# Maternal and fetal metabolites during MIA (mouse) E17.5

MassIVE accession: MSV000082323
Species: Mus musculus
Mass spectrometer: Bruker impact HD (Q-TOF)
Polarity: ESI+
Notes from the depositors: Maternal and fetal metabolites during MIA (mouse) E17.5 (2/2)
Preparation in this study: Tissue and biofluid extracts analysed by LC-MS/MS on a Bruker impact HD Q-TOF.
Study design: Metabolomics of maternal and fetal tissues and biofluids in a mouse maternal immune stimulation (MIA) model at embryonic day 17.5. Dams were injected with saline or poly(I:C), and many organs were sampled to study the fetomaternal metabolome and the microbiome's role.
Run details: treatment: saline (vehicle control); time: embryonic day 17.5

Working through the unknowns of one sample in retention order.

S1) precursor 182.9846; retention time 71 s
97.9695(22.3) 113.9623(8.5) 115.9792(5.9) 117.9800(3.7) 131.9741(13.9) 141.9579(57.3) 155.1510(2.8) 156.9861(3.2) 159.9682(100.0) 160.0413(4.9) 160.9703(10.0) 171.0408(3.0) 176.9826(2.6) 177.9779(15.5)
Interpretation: Likely inorganic or metal-containing ion.

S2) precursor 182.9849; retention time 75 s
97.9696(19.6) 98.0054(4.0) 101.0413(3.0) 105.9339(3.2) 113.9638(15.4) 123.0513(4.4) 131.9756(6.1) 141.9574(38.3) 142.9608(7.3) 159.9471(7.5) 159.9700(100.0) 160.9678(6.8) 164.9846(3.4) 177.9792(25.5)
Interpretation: Likely inorganic or metal-containing ion.

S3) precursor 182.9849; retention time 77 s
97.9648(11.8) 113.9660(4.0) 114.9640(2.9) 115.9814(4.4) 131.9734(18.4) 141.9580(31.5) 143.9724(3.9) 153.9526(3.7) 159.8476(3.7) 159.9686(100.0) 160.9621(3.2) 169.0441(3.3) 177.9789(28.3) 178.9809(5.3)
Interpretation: Likely inorganic or metal-containing ion.

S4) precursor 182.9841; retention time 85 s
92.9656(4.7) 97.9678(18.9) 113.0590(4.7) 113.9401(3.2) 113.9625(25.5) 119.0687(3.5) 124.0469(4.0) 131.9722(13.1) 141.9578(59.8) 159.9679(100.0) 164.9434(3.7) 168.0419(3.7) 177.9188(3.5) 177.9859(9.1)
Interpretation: Likely inorganic or metal-containing ion.

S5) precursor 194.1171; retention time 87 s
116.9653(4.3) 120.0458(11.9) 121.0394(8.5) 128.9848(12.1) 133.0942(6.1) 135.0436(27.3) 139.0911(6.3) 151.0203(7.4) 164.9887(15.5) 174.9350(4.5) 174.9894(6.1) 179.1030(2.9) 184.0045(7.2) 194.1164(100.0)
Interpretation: Best ion formula, uncertain: C11H16NO2+.

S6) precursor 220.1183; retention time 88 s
84.0454(10.2)(C4H6NO+) 90.0536(58.5)(C3H8NO2+) 107.0874(8.7) 125.0175(9.4) 131.0522(8.7) 131.9789(7.6) 136.9553(10.2) 160.0012(8.7) 166.0841(12.1) 171.9911(9.8) 184.0966(7.9)(C9H14NO3+ (loss of 2 H2O)) 186.0942(14.3) 202.1069(40.4)(C9H16NO4+ (loss of H2O)) 220.1189(100.0)(precursor)
Interpretation: Tentatively pantothenic acid, CC(C)(CO)C(O)C(=O)NCCC(=O)O or a related isomer (C9H17NO5, [M+H]+).
Candidates for C9H17NO5 [M+H]+, with the chance of each: pantothenic acid, CC(C)(CO)C(O)C(=O)NCCC(=O)O, p=0.33; something else, p=0.67

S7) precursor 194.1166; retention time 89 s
97.9912(1.7) 107.0704(3.0) 118.9436(2.3) 120.0438(22.8)(C7H6NO+ (loss of C4H10O)) 121.0270(2.4) 135.0439(9.5)(C8H7O2+ (loss of C3H9N)) 146.9374(3.7) 165.9422(2.8) 170.9758(1.8) 175.1534(2.3) 182.9804(4.0) 183.0127(2.5) 194.1164(100.0)(precursor)
Interpretation: Ion C11H16NO2+, likely [M+H]+ of C11H15NO2; structure open.
Candidates for C11H15NO2 [M+H]+, with the chance of each: Butyl anthranilate, CCCCOC(=O)c1ccccc1N, p=0.20; CC(C)(C)N(O)C=C1C=CC(=O)C=C1, p=0.03; something else, p=0.77

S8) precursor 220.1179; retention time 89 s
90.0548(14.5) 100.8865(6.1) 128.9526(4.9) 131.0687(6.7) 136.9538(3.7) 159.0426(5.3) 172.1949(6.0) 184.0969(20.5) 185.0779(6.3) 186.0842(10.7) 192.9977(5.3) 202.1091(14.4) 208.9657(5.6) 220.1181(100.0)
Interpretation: Ion C9H18NO5+, likely [M+H]+ of C9H17NO5; structure open.

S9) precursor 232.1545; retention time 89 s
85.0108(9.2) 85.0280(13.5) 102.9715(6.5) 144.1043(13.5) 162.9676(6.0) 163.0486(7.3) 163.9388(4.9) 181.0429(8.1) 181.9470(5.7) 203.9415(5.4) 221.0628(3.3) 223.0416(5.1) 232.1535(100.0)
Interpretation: Best ion formula, uncertain: C11H22NO4+.

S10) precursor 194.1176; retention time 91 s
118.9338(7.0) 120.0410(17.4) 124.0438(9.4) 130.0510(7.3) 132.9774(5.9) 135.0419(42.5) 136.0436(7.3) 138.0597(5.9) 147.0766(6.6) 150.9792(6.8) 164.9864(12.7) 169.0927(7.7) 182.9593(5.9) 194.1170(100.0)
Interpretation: Best ion formula, uncertain: C11H16NO2+.

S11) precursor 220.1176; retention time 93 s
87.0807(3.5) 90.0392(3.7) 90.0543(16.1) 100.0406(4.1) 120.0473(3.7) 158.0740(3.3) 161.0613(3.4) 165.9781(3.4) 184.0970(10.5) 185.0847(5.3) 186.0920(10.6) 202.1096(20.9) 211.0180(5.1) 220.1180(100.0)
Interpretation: Ion C9H18NO5+, likely [M+H]+ of C9H17NO5; structure open.

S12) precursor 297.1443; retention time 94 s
126.0560(9.1)(C6H8NO2+) 164.0701(5.0)(C9H10NO2+) 192.1031(24.5)(C11H14NO2+) 193.1046(4.8) 194.1181(4.5)(C11H16NO2+) 210.1112(10.9)(C11H16NO3+ (loss of C3H5NO2)) 219.0242(3.5) 250.0019(3.5) 253.1510(4.5) 255.0667(4.4) 255.1325(5.7)(C12H19N2O4+ (loss of C2H2O)) 276.0881(4.0) 279.1306(7.7) 297.1448(100.0)(precursor)
Interpretation: Best ion formula, uncertain: C14H21N2O5+.
Candidates for C14H20N2O5 [M+H]+, with the chance of each: 4-(2,5-Diethoxy-4-nitrophenyl)morpholine, CCOc1cc([N+](=O)[O-])c(OCC)cc1N1CCOCC1, p=0.14; something else, p=0.86

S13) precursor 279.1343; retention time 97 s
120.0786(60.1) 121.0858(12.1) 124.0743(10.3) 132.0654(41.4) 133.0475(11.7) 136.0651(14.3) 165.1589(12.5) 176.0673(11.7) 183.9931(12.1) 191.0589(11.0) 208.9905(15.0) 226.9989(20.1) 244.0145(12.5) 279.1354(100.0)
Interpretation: Tentatively NC(Cc1ccccc1)C(=O)N1CC(O)CC1C(=O)O or a related isomer (C14H18N2O4, [M+H]+).

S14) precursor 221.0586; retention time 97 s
109.0263(4.1) 120.0741(3.1) 127.1484(4.4) 149.0921(2.6) 158.0595(3.2) 165.0845(2.8) 174.0383(3.5) 182.0753(5.9) 185.0812(14.5)(C10H9N4+ (loss of HCl)) 186.0887(55.6) 203.0084(4.1) 203.1061(2.7) 204.1099(2.8) 221.0581(100.0)(precursor)
Interpretation: Best ion formula, uncertain: C10H10ClN4+.

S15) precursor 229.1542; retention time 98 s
86.0946(8.5) 116.0697(68.0)(C5H10NO2+) 117.0712(11.2) 123.0429(4.5)(C7H7O2+) 144.1272(3.8) 151.0721(6.3) 179.0794(6.7) 181.9412(7.4) 182.0923(6.3) 204.9788(7.2) 210.0995(4.7) 211.1261(5.8) 213.0779(5.1) 229.1537(100.0)(precursor)
Interpretation: Ion C11H21N2O3+, likely [M+H]+ of C11H20N2O3; structure open. Likely class: Carboxylic acids and derivatives.

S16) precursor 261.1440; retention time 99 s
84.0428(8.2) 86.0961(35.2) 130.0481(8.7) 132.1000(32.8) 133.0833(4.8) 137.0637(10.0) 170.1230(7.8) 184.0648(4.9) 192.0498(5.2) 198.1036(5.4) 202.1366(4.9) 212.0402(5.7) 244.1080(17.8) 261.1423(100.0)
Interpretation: Tentatively gamma-Glutamylleucine, CC(C)CC(NC(=O)CCC(N)C(=O)O)C(=O)O or a related isomer (C11H20N2O5, [M+H]+).

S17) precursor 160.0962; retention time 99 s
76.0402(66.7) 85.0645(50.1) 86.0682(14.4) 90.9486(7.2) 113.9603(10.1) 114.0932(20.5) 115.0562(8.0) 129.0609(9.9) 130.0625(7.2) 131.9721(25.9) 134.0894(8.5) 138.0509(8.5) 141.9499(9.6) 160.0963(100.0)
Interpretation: Best ion formula, uncertain: C7H14NO3+. This scan alone may not settle the call.

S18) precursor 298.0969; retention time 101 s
84.9613(3.5) 119.0372(5.7) 133.0864(7.6) 136.0620(100.0)(C5H6N5+) 137.0447(4.4)(C5H5N4O+) 137.0661(14.2) 145.0148(3.3) 149.0208(3.6) 221.0675(3.6) 231.0377(3.7) 244.2239(4.0) 248.0406(5.1) 277.0653(6.8) 296.1105(4.1)
Interpretation: Tentatively 5'-methylthioadenosine, CSCC1OC(n2cnc3c(N)ncnc32)C(O)C1O or a related isomer (C11H15N5O3S, [M+H]+).
Candidates for C11H15N5O3S [M+H]+, with the chance of each: 5'-methylthioadenosine, CSCC1OC(n2cnc3c(N)ncnc32)C(O)C1O, p=0.34; something else, p=0.66

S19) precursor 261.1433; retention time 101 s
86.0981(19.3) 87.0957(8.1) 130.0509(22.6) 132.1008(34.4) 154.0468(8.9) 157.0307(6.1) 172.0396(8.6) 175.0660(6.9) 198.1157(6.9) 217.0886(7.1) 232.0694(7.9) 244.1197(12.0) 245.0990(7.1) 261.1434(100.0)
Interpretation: Ion C11H21N2O5+, likely [M+H]+ of C11H20N2O5; structure open.

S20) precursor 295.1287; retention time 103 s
84.0427(17.5) 120.0811(81.0)(C8H10N+) 130.0457(13.5) 141.0765(6.8) 145.0477(12.0) 161.1089(14.3) 166.0851(83.5)(C9H12NO2+) 189.1054(7.0) 232.0994(7.4) 258.0937(6.5) 277.1162(8.0)(C14H17N2O4+ (loss of H2O)) 278.1035(13.5)(C14H16NO5+ (loss of NH3)) 293.1577(10.5) 295.1297(100.0)(precursor)
Interpretation: [M+H]+ of C14H18N2O5; best candidate, uncertain: Glutamylphenylalanine, NC(CCC(=O)NC(Cc1ccccc1)C(=O)O)C(=O)O. Likely class: Carboxylic acids and derivatives.
Candidates for C14H18N2O5 [M+H]+, with the chance of each: Glutamylphenylalanine, NC(CCC(=O)NC(Cc1ccccc1)C(=O)O)C(=O)O, p=0.56; something else, p=0.44

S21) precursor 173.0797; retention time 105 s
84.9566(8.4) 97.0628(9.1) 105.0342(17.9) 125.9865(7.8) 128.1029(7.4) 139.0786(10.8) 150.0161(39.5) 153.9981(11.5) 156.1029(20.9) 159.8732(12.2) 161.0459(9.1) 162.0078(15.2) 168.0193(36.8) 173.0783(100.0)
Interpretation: No confident match or formula.

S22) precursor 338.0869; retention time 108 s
113.0228(8.9)(C5H5O3+) 116.0458(5.0) 134.0306(2.6) 158.1124(3.1) 162.0556(100.0)(C9H8NO2+) 163.0602(2.9) 180.0680(5.4) 192.0278(3.5) 196.0385(3.5) 196.1660(4.1) 257.8969(4.4) 279.1387(3.2) 336.1031(4.4) 338.0868(81.2)(precursor)
Interpretation: Ion C15H16NO8+, likely [M+H]+ of C15H15NO8; structure open. Likely class: Organooxygen compounds.

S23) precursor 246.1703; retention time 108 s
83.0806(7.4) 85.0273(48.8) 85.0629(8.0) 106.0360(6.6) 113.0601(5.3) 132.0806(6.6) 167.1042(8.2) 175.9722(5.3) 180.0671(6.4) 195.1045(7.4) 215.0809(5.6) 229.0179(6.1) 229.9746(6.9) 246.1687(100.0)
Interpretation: Composition C12H24NO4+; not identified further.

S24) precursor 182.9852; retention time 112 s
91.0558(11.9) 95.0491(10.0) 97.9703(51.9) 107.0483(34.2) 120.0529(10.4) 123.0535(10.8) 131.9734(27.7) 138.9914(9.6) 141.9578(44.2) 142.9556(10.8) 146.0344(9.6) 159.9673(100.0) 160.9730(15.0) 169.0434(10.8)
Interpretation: Likely inorganic or metal-containing ion. This scan alone may not settle the call.

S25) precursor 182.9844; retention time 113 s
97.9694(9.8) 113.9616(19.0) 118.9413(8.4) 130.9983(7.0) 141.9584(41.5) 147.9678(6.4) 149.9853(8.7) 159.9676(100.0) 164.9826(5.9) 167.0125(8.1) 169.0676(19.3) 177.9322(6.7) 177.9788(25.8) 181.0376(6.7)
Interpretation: Likely inorganic or metal-containing ion.

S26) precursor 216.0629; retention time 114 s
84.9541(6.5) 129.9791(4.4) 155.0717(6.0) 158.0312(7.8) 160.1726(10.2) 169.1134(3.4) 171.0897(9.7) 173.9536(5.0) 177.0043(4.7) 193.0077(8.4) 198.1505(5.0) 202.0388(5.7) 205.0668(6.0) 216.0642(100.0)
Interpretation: Composition C10H11NNaO3+; not identified further. Another ion of the same compound would help confirm this.

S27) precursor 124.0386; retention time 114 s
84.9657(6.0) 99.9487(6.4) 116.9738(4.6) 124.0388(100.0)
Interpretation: Best ion formula, uncertain: C6H6NO2+. This scan alone may not settle the call.

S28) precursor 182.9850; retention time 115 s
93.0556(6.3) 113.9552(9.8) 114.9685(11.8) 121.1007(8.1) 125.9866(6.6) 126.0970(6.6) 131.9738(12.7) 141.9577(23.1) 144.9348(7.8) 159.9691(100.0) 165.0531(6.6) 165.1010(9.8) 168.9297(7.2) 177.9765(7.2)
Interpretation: Likely inorganic or metal-containing ion.

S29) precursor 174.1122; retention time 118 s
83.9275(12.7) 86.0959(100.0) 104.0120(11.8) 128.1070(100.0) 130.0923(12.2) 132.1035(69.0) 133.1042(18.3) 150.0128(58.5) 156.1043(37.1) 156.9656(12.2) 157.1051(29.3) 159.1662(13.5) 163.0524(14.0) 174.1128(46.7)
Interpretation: Best ion formula, uncertain: C8H16NO3+. This scan alone may not settle the call.
